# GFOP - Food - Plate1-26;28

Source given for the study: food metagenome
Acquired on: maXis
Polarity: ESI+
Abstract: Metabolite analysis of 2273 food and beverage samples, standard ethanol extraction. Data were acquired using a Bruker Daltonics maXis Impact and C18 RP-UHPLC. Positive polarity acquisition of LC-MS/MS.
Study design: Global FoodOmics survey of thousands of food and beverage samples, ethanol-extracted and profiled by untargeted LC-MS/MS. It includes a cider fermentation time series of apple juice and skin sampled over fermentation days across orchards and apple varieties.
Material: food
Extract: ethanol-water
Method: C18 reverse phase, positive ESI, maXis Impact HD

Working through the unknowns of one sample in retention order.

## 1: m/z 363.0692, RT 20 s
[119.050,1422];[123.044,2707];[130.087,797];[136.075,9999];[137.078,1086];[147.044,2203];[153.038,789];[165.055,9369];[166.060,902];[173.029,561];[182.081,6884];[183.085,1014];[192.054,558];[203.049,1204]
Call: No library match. Formula: undetermined. By mass alone: 136.075 C8H10NO+, 123.044 C7H7O2+.

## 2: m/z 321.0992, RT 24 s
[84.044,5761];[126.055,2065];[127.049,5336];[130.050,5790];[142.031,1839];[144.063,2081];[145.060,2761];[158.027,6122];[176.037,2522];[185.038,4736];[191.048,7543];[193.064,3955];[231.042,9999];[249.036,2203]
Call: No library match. Formula: undetermined. By mass alone: 130.050 C5H8NO3+, 126.055 C6H8NO2+, 84.044 C4H6NO+.

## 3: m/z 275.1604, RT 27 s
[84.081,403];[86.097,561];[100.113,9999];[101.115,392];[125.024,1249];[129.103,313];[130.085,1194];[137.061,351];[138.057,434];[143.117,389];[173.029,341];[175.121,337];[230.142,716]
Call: C12H23N2O5+; most likely C12H22N2O5 as [M+H]+. No structure assigned. Likely class: Carboxylic acids and derivatives.
Peaks:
- 130.085: C6H12NO2+ (loss of C6H11NO3)
- 125.024: C6H5O3+ (loss of C6H18N2O2)
- 100.113: C6H14N+ (loss of C6H9NO5)
- 86.097: C5H12N+ (loss of C7H11NO5)
- 84.081: C5H10N+ (loss of C7H13NO5)

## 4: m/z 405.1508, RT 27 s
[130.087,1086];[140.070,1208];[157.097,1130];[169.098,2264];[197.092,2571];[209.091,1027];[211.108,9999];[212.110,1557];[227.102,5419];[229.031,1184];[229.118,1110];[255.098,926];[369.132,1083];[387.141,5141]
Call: Best ion formula, uncertain: C16H25N2O10+.
Peaks:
- 255.098: C11H15N2O5+ (loss of C5H10O5)
- 229.118: C10H17N2O4+ (loss of C6H8O6)
- 227.102: C10H15N2O4+ (loss of C6H10O6)
- 211.108: C10H15N2O3+ (loss of C6H10O7)
- 209.091: C10H13N2O3+ (loss of C6H12O7)
- 197.092: C9H13N2O3+
- 169.098: C8H13N2O2+
- 157.097: C7H13N2O2+
- 140.070: C7H10NO2+
- 130.087: C6H12NO2+

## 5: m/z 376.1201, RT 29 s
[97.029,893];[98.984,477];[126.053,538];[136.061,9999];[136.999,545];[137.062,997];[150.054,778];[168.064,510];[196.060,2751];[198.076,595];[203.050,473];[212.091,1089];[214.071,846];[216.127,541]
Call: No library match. Formula: undetermined. By mass alone: 136.061 C5H6N5+, 97.029 C5H5O2+.

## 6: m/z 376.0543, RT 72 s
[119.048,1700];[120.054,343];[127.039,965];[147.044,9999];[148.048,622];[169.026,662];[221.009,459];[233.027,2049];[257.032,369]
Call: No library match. Ranked ion formulas (unconfirmed): C12H15N3O9P+, score 0.50. The first would be C12H14N3O9P as [M+H]+. If C12H15N3O9P+: fragments: 169.026 C4H10O5P+, 147.044 C9H7O2+, 127.039 C6H7O3+, 119.048 C8H7O+.

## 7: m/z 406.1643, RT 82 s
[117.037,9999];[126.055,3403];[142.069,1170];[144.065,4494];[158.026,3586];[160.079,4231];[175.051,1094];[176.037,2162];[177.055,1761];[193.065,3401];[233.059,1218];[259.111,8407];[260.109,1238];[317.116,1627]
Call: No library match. Ranked ion formulas (unconfirmed): C16H28N3O7S+, score 0.43. By mass alone: 144.065 C6H10NO3+, 126.055 C6H8NO2+.

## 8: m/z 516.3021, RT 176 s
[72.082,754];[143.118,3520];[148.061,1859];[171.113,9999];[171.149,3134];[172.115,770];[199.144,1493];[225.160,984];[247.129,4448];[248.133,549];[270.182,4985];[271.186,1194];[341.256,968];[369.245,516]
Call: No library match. Formula: undetermined. By mass alone: 171.149 C9H19N2O+, 171.113 C8H15N2O2+, 148.061 C6H6N5+, 143.118 C7H15N2O+.

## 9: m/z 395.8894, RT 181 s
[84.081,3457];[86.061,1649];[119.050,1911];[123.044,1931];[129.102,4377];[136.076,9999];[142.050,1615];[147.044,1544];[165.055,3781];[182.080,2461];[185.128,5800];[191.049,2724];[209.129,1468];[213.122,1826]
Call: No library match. Formula: undetermined. By mass alone: 142.050 C6H8NO3+, 136.076 C8H10NO+, 129.102 C6H13N2O+, 123.044 C7H7O2+.

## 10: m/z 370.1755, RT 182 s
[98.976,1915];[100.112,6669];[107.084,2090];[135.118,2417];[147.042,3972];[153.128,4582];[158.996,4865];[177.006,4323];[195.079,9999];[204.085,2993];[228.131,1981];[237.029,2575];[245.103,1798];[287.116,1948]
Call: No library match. Formula: undetermined. By mass alone: 100.112 C6H14N+.

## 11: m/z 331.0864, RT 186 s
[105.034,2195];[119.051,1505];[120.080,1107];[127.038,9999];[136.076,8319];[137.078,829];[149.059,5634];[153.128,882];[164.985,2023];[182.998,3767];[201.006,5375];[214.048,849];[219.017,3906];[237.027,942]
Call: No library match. Formula: undetermined. By mass alone: 153.128 C10H17O+, 136.076 C8H10NO+, 120.080 C8H10N+.

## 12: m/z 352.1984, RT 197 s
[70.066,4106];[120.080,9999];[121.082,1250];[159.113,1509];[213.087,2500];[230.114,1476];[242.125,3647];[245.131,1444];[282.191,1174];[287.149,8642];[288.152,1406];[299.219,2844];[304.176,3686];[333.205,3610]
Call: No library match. Formula: undetermined. By mass alone: 159.113 C7H15N2O2+, 120.080 C8H10N+.

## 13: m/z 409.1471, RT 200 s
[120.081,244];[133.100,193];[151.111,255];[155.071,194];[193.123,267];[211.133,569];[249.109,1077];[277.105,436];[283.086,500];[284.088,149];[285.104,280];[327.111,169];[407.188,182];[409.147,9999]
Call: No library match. Formula: undetermined. Precursor loses C5H8O4 to 277.105. By mass alone: 151.111 C10H15O+, 120.081 C8H10N+.

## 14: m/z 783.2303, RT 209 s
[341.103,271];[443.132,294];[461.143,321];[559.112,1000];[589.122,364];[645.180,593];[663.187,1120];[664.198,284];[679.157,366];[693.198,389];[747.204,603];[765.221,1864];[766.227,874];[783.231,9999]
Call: Best ion formula, uncertain: C33H44NaO20+. This scan alone may not settle the call.
Peaks:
- 783.231: precursor
- 765.221: C33H42NaO19+ (loss of H2O)
- 693.198: C30H38NaO17+ (loss of C3H6O3)
- 663.187: C29H36NaO16+ (loss of C4H8O4)
- 645.180: C31H33O15+ (loss of C2H11NaO5)
- 461.143: C23H25O10+
- 443.132: C23H23O9+

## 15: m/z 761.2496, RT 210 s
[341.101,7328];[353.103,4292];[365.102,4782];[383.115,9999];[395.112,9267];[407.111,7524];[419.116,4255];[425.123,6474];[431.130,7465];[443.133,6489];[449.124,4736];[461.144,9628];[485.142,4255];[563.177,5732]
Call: C33H45O20+; most likely C33H44O20 as [M+H]+. No structure assigned.

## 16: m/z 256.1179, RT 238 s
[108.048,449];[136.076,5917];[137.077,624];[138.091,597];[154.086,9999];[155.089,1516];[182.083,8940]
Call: Best ion formula, uncertain: C12H18NO5+.
Peaks:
- 154.086: C8H12NO2+ (loss of C4H6O3)
- 138.091: C8H12NO+ (loss of C4H6O4)
- 136.076: C8H10NO+ (loss of C4H8O4)

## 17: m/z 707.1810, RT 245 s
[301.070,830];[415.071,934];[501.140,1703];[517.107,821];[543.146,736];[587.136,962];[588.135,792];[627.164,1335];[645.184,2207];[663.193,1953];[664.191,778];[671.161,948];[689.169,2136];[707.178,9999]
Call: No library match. Ranked ion formulas (unconfirmed): C29H35F3N2O13P+, score 0.50. Precursor loses H2O to 689.169.

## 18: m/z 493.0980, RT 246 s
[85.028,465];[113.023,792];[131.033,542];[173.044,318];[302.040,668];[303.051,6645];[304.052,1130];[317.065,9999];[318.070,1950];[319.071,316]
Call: Likely COc1cc(-c2oc3cc(O)cc(O)c3c(=O)c2OC2OC(C(=O)O)C(O)C(O)C2O)ccc1O or a close isomer (C22H20O13, [M+H]+). Likely class: Flavonoids.
Peaks:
- 317.065: C16H13O7+ (loss of C6H8O6)
- 131.033: C5H7O4+
- 113.023: C5H5O3+
- 85.028: C4H5O2+

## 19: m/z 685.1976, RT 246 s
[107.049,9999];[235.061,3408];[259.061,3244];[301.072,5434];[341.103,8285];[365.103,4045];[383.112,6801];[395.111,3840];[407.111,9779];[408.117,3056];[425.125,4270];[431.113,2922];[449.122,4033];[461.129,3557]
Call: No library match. Formula: undetermined. By mass alone: 107.049 C7H7O+.

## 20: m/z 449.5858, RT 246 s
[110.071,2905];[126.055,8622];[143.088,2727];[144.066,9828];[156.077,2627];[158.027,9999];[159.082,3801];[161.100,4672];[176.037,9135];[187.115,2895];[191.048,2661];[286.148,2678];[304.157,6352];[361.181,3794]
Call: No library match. Formula: undetermined. By mass alone: 156.077 C6H10N3O2+, 144.066 C6H10NO3+, 126.055 C6H8NO2+, 110.071 C5H8N3+.

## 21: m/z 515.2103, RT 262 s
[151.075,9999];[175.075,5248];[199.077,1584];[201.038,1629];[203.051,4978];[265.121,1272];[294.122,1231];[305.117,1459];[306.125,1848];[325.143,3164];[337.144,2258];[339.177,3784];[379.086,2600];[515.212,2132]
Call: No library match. Formula: undetermined. Precursor loses C6H8O6 to 339.177. By mass alone: 151.075 C9H11O2+.

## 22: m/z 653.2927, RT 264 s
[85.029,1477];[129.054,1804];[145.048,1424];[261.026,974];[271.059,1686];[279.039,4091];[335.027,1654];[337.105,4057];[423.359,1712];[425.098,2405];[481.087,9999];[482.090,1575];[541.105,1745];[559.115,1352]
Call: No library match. Formula: undetermined. By mass alone: 129.054 C6H9O3+, 85.029 C4H5O2+.

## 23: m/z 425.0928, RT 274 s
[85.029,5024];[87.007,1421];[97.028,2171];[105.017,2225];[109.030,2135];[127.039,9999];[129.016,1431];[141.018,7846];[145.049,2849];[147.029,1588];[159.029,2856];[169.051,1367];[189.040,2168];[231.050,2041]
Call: C15H21O14+; most likely C15H20O14 as [M+H]+. No structure assigned.
Peaks:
- 231.050: C9H11O7+ (loss of C6H10O7)
- 189.040: C7H9O6+
- 159.029: C6H7O5+
- 147.029: C5H7O5+
- 145.049: C6H9O4+
- 141.018: C6H5O4+
- 127.039: C6H7O3+
- 105.017: C3H5O4+
- 97.028: C5H5O2+
- 87.007: C3H3O3+
- 85.029: C4H5O2+

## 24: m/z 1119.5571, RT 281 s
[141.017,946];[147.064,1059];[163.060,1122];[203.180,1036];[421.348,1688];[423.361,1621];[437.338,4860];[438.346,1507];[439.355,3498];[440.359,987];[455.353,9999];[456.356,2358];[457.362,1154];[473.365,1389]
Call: C54H87O24+; most likely C54H86O24 as [M+H]+. No structure assigned.
Candidates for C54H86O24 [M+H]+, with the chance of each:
- CC1OC(OC2C(OC3C(OC4CCC5(C)C(CCC6(C)C5CC=C5C7CC(C)(COC8OC(CO)C(O)C(O)C8O)CC(=O)C7(C)CCC56C)C4(C)CO)OC(C(=O)O)C(O)C3O)OC(CO)C(O)C2O)C(O)C(O)C1O 18%
- not listed 82%
Peaks:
- 455.353: C30H47O3+
- 439.355: C30H47O2+
- 423.361: C30H47O+
- 203.180: C15H23+
- 163.060: C6H11O5+
- 147.064: C6H11O4+
- 141.017: C6H5O4+

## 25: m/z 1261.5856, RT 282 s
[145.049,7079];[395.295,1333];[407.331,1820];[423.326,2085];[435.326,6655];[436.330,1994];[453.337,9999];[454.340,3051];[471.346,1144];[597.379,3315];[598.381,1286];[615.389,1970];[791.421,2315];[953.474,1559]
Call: Tentatively Ladyginoside D, CC1(C)CCC2(C(=O)OC3OC(COC4OC(CO)C(OC5OC(CO)C(O)C(O)C5O)C(O)C4O)C(O)C(O)C3O)CCC3(C)C(=CCC4C5(C)CCC(OC6OC(C(=O)O)C(OC7OC(CO)C(O)C(O)C7O)C(O)C6O)C(C)(CO)C5CCC43C)C2C1 or a related isomer (C60H96O30, [M+H-2H2O]+).
Peaks:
- 953.474: C48H73O19+
- 791.421: C42H63O14+
- 471.346: C30H47O4+
- 453.337: C30H45O3+
- 435.326: C30H43O2+
- 423.326: C29H43O2+
- 407.331: C29H43O+
- 395.295: C27H39O2+
- 145.049: C6H9O4+

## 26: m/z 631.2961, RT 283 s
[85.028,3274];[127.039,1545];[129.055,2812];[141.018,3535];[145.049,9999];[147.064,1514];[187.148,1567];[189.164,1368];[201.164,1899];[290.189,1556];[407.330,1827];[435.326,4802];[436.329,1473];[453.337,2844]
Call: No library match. Formula: undetermined. By mass alone: 145.049 C6H9O4+, 141.018 C6H5O4+, 129.055 C6H9O3+, 127.039 C6H7O3+, 85.028 C4H5O2+.

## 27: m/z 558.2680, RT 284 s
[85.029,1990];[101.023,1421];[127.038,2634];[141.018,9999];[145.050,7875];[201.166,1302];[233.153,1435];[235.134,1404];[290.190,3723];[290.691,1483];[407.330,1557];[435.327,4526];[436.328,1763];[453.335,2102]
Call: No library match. Formula: undetermined. By mass alone: 145.050 C6H9O4+, 141.018 C6H5O4+, 127.038 C6H7O3+, 101.023 C4H5O3+.

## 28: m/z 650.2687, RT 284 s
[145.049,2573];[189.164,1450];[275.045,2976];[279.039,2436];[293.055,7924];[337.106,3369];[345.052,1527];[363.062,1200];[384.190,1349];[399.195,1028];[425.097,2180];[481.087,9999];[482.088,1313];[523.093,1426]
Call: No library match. Formula: undetermined.

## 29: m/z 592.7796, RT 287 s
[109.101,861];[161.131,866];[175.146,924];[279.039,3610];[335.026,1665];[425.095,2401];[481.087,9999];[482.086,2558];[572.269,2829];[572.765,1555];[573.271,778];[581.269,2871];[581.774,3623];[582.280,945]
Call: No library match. Formula: undetermined. By mass alone: 109.101 C8H13+.
